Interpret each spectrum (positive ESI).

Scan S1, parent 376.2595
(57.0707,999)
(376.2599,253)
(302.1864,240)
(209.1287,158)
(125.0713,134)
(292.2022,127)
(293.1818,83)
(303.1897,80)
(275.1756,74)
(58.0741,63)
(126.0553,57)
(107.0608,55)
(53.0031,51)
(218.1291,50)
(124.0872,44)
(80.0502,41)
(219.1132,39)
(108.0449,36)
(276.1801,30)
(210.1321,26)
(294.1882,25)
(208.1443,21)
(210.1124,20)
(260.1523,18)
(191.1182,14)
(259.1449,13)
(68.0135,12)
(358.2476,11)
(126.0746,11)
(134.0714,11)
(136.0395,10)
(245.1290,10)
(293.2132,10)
[M+H]+ of C21H33N3O3, probably CC(C)(C)C(=O)Nc1cc(NC(=O)C(C)(C)C)cc(NC(=O)C(C)(C)C)c1. Class: Benzene and substituted derivatives. Estimated probability 0.73. Eluted at 24.3 min.
Peak assignments: 376.2599 C21H34N3O3+ precursor; 302.1864 C17H24N3O2+; 292.2022 C16H26N3O2+; 275.1756 C16H23N2O2+; 218.1291 C12H16N3O+; 209.1287 C11H17N2O2+; 126.0553 C6H8NO2+; 125.0713 C6H9N2O+; 124.0872 C6H10N3+; 107.0608 C6H7N2+; 80.0502 C5H6N+; 57.0707 C4H9+; 53.0031 C3HO+
Chance of each structure for C21H33N3O3 [M+H]+: CC(C)(C)C(=O)Nc1cc(NC(=O)C(C)(C)C)cc(NC(=O)C(C)(C)C)c1 (73%); not listed (27%)

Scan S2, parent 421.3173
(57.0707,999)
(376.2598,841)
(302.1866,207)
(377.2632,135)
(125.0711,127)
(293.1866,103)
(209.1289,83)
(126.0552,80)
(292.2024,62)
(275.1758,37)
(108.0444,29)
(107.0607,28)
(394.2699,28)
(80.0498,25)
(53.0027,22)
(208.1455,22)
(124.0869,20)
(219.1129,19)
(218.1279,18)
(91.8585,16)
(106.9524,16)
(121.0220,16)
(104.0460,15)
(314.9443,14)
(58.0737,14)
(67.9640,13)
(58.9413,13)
Tentative composition C23H41N4O3+. Estimated probability 0.67. Eluted at 24.3 min.
Peak assignments: 376.2598 C21H34N3O3+; 293.1866 C16H25N2O3+; 292.2024 C16H26N3O2+; 209.1289 C11H17N2O2+; 126.0552 C6H8NO2+; 125.0711 C6H9N2O+; 57.0707 C4H9+

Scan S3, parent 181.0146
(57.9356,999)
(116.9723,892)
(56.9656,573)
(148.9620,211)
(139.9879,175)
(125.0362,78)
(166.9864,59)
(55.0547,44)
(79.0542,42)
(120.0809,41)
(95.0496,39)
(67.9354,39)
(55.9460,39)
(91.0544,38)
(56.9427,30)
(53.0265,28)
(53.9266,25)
Reads as inorganic or metal-containing ion. Estimated probability 0.80. Eluted at 24.3 min.

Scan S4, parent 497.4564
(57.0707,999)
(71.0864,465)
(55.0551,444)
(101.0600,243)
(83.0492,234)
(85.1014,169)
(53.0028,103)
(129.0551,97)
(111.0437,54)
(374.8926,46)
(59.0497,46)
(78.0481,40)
Tentative composition C31H61O4+. Class: Fatty Acyls. Estimated probability 0.81. Eluted at 24.3 min.
Peak assignments: 129.0551 C6H9O3+; 111.0437 C6H7O2+; 101.0600 C5H9O2+; 85.1014 C6H13+; 83.0492 C5H7O+; 71.0864 C5H11+; 59.0497 C3H7O+; 57.0707 C4H9+; 55.0551 C4H7+; 53.0028 C3HO+

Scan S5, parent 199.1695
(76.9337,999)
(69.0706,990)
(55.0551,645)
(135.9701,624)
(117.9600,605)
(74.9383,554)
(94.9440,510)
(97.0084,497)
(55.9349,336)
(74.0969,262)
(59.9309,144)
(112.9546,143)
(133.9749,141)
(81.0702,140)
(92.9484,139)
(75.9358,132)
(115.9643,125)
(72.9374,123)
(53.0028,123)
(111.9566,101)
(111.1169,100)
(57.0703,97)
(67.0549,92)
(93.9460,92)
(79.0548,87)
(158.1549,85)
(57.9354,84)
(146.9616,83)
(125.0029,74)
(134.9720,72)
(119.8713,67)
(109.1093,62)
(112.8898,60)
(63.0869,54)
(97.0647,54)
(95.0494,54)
Ion C12H23O2+, likely [M+H]+ of C12H22O2; structure open. Much of the strong signal is not assigned to this ion. Eluted at 24.3 min.

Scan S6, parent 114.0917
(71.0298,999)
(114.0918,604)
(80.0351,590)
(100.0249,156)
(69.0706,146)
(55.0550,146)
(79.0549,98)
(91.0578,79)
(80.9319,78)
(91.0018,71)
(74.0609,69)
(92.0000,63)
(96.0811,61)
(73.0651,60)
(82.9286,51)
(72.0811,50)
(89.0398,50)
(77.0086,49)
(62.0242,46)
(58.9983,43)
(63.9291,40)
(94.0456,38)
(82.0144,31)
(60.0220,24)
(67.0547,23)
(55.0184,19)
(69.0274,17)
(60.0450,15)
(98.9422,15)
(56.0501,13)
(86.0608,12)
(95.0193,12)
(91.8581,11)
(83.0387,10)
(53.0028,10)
Composition C6H12NO+; not identified further. A better scan would help confirm this. Much of the strong signal is not assigned to this ion. Eluted at 24.3 min.

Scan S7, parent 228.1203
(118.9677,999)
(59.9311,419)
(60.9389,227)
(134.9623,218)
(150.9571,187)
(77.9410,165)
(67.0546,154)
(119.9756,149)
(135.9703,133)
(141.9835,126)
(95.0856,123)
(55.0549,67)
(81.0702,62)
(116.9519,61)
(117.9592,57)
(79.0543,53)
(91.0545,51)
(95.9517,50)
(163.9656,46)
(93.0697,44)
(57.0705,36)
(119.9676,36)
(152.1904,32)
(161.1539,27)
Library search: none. No confident formula. Eluted at 24.3 min.

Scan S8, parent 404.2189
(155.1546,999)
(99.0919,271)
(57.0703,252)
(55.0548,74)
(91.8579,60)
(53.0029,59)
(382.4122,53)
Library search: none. Candidate ion formulas, none certain: C22H34N3S2+, score 0.37. Low-mass fragments fit 155.1546 C9H19N2+, 99.0919 C5H11N2+, 57.0703 C4H9+, 55.0548 C4H7+. Eluted at 24.4 min.

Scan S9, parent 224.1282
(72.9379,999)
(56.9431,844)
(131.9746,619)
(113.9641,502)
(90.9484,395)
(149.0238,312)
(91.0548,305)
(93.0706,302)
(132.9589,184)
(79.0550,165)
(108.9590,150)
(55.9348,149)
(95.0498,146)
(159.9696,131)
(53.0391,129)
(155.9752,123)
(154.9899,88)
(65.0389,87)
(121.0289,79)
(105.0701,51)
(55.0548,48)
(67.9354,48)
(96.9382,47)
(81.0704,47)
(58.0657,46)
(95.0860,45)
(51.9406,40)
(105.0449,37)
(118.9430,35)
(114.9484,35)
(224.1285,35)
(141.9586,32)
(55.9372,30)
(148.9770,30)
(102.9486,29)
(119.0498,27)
Tentative composition C12H18NO3+. The call may need more than this one scan. Much of the strong signal is not assigned to this ion. Eluted at 24.4 min.

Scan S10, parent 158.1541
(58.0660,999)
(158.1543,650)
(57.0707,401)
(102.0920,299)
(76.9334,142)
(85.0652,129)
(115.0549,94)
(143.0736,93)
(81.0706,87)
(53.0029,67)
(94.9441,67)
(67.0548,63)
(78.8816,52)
Tentatively 2,2,6,6-Tetramethyl-4-piperidinol, CC1(C)CC(O)CC(C)(C)N1 (C9H19NO, [M+H]+). Estimated probability 0.52. Eluted at 24.4 min.
Peak assignments: 158.1543 C9H20NO+ precursor; 102.0920 C5H12NO+; 85.0652 C5H9O+; 81.0706 C6H9+; 67.0548 C5H7+; 58.0660 C3H8N+; 57.0707 C4H9+
Chance of each structure for C9H19NO [M+H]+: 2,2,6,6-Tetramethyl-4-piperidinol, CC1(C)CC(O)CC(C)(C)N1 (52%); not listed (48%)

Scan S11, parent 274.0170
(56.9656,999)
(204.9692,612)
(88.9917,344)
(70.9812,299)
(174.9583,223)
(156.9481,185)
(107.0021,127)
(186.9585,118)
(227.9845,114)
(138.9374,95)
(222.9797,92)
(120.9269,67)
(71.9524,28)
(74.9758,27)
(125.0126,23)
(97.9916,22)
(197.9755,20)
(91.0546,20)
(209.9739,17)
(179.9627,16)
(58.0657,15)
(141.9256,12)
Reads as inorganic or metal-containing ion. Estimated probability 0.80. Eluted at 24.4 min.

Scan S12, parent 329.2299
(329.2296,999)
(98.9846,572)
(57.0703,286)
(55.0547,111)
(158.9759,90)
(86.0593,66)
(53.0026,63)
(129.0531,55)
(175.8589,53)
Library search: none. No confident formula. Low-mass fragments fit 57.0703 C4H9+, 55.0547 C4H7+. Eluted at 24.4 min.

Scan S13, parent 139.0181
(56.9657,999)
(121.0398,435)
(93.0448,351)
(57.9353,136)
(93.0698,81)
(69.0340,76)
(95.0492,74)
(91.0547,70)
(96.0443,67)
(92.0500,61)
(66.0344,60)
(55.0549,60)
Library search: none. No confident formula. Low-mass fragments fit 93.0448 C5H5N2+, 92.0500 C6H6N+, 66.0344 C4H4N+. Eluted at 24.4 min.

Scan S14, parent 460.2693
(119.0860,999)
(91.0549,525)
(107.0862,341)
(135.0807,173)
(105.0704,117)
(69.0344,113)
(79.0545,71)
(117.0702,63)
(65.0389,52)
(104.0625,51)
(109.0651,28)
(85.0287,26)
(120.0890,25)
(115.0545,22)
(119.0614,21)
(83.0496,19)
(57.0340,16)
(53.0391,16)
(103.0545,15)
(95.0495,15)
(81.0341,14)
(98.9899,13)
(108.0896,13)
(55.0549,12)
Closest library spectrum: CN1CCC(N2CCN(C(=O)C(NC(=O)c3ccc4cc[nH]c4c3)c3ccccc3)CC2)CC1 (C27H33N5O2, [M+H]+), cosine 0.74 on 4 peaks; too weak to name it. Candidate ion formulas, none certain: C26H38NO6+, score 0.82. Assuming C26H38NO6+: assigned ions: 135.0807 C9H11O+, 119.0860 C9H11+, 117.0702 C9H9+, 107.0862 C8H11+, 105.0704 C8H9+, 91.0549 C7H7+, 79.0545 C6H7+, 69.0344 C4H5O+, 65.0389 C5H5+. Eluted at 24.4 min.

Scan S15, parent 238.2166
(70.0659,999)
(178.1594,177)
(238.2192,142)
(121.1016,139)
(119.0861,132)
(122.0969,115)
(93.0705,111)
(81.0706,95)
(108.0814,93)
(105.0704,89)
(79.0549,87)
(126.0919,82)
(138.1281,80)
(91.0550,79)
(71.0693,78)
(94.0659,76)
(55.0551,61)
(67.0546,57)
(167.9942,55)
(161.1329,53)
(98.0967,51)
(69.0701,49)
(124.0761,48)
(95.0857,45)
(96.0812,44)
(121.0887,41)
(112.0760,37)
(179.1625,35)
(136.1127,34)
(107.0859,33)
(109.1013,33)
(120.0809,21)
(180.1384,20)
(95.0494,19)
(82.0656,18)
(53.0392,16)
Ion C15H28NO+, likely [M+H]+ of C15H27NO; structure open. Estimated probability 0.82. Eluted at 24.5 min.
Peak assignments: 238.2192 C15H28NO+ precursor; 178.1594 C12H20N+; 161.1329 C12H17+; 138.1281 C9H16N+; 126.0919 C7H12NO+; 124.0761 C7H10NO+; 122.0969 C8H12N+; 121.1016 C9H13+; 119.0861 C9H11+; 108.0814 C7H10N+; 105.0704 C8H9+; 98.0967 C6H12N+; 96.0812 C6H10N+; 95.0857 C7H11+; 94.0659 C6H8N+; 93.0705 C7H9+; 91.0550 C7H7+; 81.0706 C6H9+; 79.0549 C6H7+; 70.0659 C4H8N+; 69.0701 C5H9+; 67.0546 C5H7+; 55.0551 C4H7+

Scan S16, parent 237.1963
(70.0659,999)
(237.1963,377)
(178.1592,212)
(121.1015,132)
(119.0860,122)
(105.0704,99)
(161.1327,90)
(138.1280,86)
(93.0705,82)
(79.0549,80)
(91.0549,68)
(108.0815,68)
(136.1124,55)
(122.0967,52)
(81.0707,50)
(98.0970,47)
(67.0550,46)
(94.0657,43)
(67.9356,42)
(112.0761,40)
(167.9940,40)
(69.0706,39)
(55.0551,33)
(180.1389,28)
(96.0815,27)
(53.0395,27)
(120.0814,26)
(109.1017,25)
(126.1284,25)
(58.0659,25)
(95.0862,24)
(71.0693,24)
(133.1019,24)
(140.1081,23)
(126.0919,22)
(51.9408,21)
Ion C14H25N2O+, likely [M+H]+ of C14H24N2O; structure open. Estimated probability 0.76. Eluted at 24.5 min.
Peak assignments: 237.1963 C14H25N2O+ precursor; 178.1592 C12H20N+; 161.1327 C12H17+; 138.1280 C9H16N+; 136.1124 C9H14N+; 122.0967 C8H12N+; 121.1015 C9H13+; 119.0860 C9H11+; 108.0815 C7H10N+; 105.0704 C8H9+; 98.0970 C6H12N+; 94.0657 C6H8N+; 93.0705 C7H9+; 91.0549 C7H7+; 81.0707 C6H9+; 79.0549 C6H7+; 70.0659 C4H8N+; 67.0550 C5H7+

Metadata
MS platform: Thermo-Fisher Q-Orbitrap MS/MS
Preparation in this study: UHPLC-Q-Exactive Orbitrap MS/MS of Chinese medicine extracts.
Study design: Non-targeted UHPLC-Q-Exactive screening of pyrrolizidine alkaloids in Chinese medicinal plants. Runs are plant extracts.
Study: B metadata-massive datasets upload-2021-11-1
